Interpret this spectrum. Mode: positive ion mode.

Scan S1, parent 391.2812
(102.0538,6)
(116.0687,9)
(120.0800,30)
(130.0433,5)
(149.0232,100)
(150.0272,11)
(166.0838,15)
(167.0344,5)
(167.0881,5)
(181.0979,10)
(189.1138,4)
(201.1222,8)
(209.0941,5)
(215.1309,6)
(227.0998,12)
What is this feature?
Low-mass fragments fit 116.0687 C5H10NO2+, 102.0538 C4H8NO2+. Formula: undetermined. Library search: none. Retention time: 0.6 min.

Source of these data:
Source given for the study: animalia
Mass spectrometer: maXis
Preparation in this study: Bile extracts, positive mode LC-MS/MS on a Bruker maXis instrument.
Method: positive mode LC-MS/MS, maXis
Material: bile
Dataset: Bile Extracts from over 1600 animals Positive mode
Keywords: Bile Acids, Animals, Bile Salts
